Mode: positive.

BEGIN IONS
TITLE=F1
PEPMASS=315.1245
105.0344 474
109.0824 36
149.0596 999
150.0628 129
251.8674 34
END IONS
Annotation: Likely Diethylene glycol dibenzoate, O=C(OCCOCCOC(=O)c1ccccc1)c1ccccc1 or a close isomer (C18H18O5, [M+H]+). Retention 10.5 min.
Annotated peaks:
  105.0344 C7H5O+
  149.0596 C9H9O2+
Candidates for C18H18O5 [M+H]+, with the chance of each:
  Diethylene glycol dibenzoate, O=C(OCCOCCOC(=O)c1ccccc1)c1ccccc1 42%
  other 58%

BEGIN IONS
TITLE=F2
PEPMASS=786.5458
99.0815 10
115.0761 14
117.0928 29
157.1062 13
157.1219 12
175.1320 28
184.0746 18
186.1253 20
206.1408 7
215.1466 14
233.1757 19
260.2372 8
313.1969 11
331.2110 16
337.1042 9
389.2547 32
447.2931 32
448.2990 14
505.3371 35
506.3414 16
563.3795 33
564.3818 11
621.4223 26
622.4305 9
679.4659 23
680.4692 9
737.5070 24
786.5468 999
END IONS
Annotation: Tentative composition C44H78NNaO7P+. This ion alone may not settle the call. Retention 9.6 min.
Annotated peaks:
  99.0815 C6H11O+
  115.0761 C6H11O2+
  117.0928 C6H13O2+
  157.1219 C9H17O2+
  175.1320 C9H19O3+
  186.1253 C11H17NNa+
  206.1408 C9H20NO4+
  233.1757 C12H25O4+
  621.4223 C34H63NaO6P+
  786.5468 C44H78NNaO7P+ precursor

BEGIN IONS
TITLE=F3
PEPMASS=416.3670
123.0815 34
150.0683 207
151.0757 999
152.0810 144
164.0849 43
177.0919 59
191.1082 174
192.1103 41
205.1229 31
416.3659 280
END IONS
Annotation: Candidate ion formulas, none certain: C26H46N3O+ (score 0.11, explains 60%). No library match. Retention 10.4 min.

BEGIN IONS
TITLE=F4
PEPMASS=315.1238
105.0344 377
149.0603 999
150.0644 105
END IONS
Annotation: Likely Diethylene glycol dibenzoate, O=C(OCCOCCOC(=O)c1ccccc1)c1ccccc1 or a close isomer (C18H18O5, [M+H]+). Retention 9.9 min.
Annotated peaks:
  105.0344 C7H5O+
  149.0603 C9H9O2+
Candidates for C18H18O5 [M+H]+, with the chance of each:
  Diethylene glycol dibenzoate, O=C(OCCOCCOC(=O)c1ccccc1)c1ccccc1 42%
  other 58%

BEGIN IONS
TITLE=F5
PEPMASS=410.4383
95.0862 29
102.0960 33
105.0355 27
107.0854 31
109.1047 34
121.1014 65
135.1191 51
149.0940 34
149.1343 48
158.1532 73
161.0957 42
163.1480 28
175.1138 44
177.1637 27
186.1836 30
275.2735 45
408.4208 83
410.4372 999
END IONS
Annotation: Ion formula C27H56NO+; adduct and structure open. This scan alone may not settle the call. Retention 10.6 min.

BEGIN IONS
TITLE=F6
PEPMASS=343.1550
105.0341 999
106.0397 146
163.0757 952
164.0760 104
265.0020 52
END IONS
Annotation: [M+H]+ of C20H22O5; best candidate, uncertain: Di(propylene glycol) dibenzoate, CC(COCC(C)OC(=O)c1ccccc1)OC(=O)c1ccccc1. Class: Benzene and substituted derivatives. Retention 10.7 min.
Annotated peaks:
  105.0341 C7H5O+
  163.0757 C10H11O2+
Candidates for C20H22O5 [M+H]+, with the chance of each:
  Di(propylene glycol) dibenzoate, CC(COCC(C)OC(=O)c1ccccc1)OC(=O)c1ccccc1 61%
  2-(2-benzoyloxypropoxy)propyl benzoate, CC(COC(=O)c1ccccc1)OCC(C)OC(=O)c1ccccc1 11%
  3-(3-benzoyloxypropoxy)propyl benzoate, O=C(OCCCOCCCOC(=O)c1ccccc1)c1ccccc1 10%
  2-(1-benzoyloxypropan-2-yloxy)propyl benzoate, CC(COC(=O)c1ccccc1)OC(C)COC(=O)c1ccccc1 9%
  other 9%

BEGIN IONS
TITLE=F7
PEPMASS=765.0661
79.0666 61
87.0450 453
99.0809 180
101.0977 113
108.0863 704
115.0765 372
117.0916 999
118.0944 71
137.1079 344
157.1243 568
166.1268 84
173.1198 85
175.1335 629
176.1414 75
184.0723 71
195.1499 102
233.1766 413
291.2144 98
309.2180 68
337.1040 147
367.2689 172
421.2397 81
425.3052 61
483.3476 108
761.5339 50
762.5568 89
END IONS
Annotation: Fragments with one fitting formula: 157.1243 C9H17O2+, 137.1079 C8H13N2+, 101.0977 C6H13O+, 87.0450 C4H7O2+. No confident formula. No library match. Retention 9.6 min.

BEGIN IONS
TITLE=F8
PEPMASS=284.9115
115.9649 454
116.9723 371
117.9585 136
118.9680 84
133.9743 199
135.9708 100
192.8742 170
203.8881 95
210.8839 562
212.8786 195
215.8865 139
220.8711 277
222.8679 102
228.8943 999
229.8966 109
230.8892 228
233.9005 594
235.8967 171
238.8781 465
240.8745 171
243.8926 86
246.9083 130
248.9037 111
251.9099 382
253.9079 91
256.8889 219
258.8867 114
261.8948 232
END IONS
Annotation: Reads as inorganic or metal-containing ion. Retention 10.4 min.

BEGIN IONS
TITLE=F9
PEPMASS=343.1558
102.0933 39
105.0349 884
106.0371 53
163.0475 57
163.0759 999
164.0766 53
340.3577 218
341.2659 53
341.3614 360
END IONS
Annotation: Likely Di(propylene glycol) dibenzoate, CC(COCC(C)OC(=O)c1ccccc1)OC(=O)c1ccccc1 or a close isomer (C20H22O5, [M+H]+). Class: Benzene and substituted derivatives. This scan alone may not settle the call. Retention 9.7 min.
Annotated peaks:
  105.0349 C7H5O+
  163.0759 C10H11O2+
Candidates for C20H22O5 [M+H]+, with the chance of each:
  Di(propylene glycol) dibenzoate, CC(COCC(C)OC(=O)c1ccccc1)OC(=O)c1ccccc1 40%
  2-(2-benzoyloxypropoxy)propyl benzoate, CC(COC(=O)c1ccccc1)OCC(C)OC(=O)c1ccccc1 11%
  2-(1-benzoyloxypropan-2-yloxy)propyl benzoate, CC(COC(=O)c1ccccc1)OC(C)COC(=O)c1ccccc1 5%
  3-(3-benzoyloxypropoxy)propyl benzoate, O=C(OCCCOCCCOC(=O)c1ccccc1)c1ccccc1 5%
  other 39%

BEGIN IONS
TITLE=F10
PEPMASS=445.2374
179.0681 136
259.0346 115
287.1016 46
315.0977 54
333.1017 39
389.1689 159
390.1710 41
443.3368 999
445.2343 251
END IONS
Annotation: Tentative composition C20H39NaO7P+. Much of the strong signal is not assigned to this ion. Retention 9.7 min.

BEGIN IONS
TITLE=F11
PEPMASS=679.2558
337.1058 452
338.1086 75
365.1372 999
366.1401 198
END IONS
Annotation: Candidate ion formulas, none certain: C40H39O10+ (score 0.16, explains 100%). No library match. Retention 10.2 min.

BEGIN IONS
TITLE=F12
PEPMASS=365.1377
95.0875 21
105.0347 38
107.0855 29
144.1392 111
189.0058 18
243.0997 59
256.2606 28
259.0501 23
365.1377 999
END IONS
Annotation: Tentative composition C20H22NaO5+. This scan alone may not settle the call. Retention 9.8 min.

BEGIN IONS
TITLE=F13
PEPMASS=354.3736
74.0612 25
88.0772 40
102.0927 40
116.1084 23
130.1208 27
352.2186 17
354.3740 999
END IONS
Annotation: Likely formula C23H47NO ([M+H]+, ion C23H48NO+). Class: Fatty Acyls. Retention 10.1 min.
Annotated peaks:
  74.0612 C3H8NO+
  88.0772 C4H10NO+
  102.0927 C5H12NO+
  116.1084 C6H14NO+
  354.3740 C23H48NO+ precursor
Candidates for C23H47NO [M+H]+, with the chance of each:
  N,N-dimethylhenicosanamide, CCCCCCCCCCCCCCCCCCCCC(=O)N(C)C 14%
  tricosanamide, CCCCCCCCCCCCCCCCCCCCCCC(N)=O 6%
  N-octadecylpentanamide, CCCCCCCCCCCCCCCCCCNC(=O)CCCC 4%
  other 76%

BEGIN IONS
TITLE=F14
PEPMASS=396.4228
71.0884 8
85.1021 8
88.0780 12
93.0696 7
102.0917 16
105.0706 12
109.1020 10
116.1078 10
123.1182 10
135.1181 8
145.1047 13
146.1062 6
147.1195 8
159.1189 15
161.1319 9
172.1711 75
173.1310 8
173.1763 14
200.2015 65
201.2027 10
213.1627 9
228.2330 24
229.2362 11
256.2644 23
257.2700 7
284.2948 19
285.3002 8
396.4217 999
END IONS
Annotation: Likely formula C26H53NO ([M+H]+, ion C26H54NO+). Retention 10.3 min.
Annotated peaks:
  85.1021 C6H13+
  93.0696 C7H9+
  102.0917 C5H12NO+
  109.1020 C8H13+
  116.1078 C6H14NO+
  123.1182 C9H15+
  135.1181 C10H15+
  172.1711 C10H22NO+
  200.2015 C12H26NO+
  228.2330 C14H30NO+
  256.2644 C16H34NO+
  284.2948 C18H38NO+
  396.4217 C26H54NO+ precursor
Candidates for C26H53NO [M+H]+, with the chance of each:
  N-hexadecyldecanamide, CCCCCCCCCCCCCCCCNC(=O)CCCCCCCCC 9%
  N-tetradecyldodecanamide, CCCCCCCCCCCCCCNC(=O)CCCCCCCCCCC 7%
  N-dodecyltetradecanamide, CCCCCCCCCCCCCC(=O)NCCCCCCCCCCCC 4%
  N-decylhexadecanamide, CCCCCCCCCCCCCCCC(=O)NCCCCCCCCCC 4%
  other 76%

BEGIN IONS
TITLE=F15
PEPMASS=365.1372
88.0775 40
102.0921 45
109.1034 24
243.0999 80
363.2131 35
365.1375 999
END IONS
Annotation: Tentative composition C20H22NaO5+. This scan alone may not settle the call. Retention 10.4 min.

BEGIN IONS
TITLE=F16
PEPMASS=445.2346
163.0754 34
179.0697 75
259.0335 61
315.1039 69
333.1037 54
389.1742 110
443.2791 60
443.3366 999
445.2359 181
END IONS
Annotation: Ion formula C20H39NaO7P+; adduct and structure open. This ion alone may not settle the call. Much of the strong signal is not assigned to this ion. Retention 10.5 min.

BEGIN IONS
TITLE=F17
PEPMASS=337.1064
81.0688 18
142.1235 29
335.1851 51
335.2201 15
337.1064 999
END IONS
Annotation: Tentative composition C18H18NaO5+. This scan alone may not settle the call. Retention 9.6 min.

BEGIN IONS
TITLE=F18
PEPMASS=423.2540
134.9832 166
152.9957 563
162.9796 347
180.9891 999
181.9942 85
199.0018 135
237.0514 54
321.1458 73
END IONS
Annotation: Likely formula C20H39O7P ([M+H]+, ion C20H40O7P+). This scan alone may not settle the call. Retention 10.4 min.
Annotated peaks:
  152.9957 C3H6O5P+
  162.9796 C4H4O5P+
  180.9891 C4H6O6P+
  237.0514 C8H14O6P+
  321.1458 C14H26O6P+
Candidates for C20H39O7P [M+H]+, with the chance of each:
  dibutyl 2-dibutoxyphosphorylbutanedioate, CCCCOC(=O)CC(C(=O)OCCCC)P(=O)(OCCCC)OCCCC 30%
  (1,4-dioctoxy-1,4-dioxobutan-2-yl)phosphonic acid, CCCCCCCCOC(=O)CC(C(=O)OCCCCCCCC)P(=O)(O)O 11%
  other 59%

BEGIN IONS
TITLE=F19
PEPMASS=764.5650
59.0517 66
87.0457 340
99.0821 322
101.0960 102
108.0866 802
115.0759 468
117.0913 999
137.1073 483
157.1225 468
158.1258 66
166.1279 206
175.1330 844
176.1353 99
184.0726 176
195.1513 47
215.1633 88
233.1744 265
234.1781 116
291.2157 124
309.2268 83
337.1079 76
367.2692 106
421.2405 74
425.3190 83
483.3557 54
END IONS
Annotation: Probably PC O-36:6, C44H78NO7P, as [M+H]+. This scan alone may not settle the call. Retention 9.6 min.
Annotated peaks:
  87.0457 C4H7O2+
  99.0821 C6H11O+
  101.0960 C6H13O+
  115.0759 C6H11O2+
  117.0913 C6H13O2+
  157.1225 C9H17O2+
  175.1330 C9H19O3+
  184.0726 C5H15NO4P+
  215.1633 C12H23O3+
  233.1744 C12H25O4+
  425.3190 C25H46O3P+

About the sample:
Species: Homo sapiens
MS platform: maXis
Preparation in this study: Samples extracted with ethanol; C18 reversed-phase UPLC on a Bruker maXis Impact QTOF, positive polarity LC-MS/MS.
Material: feces
Method: C18 RP-UPLC maXis Impact positive mode
Clinical group: healthy late preterm infant
MassIVE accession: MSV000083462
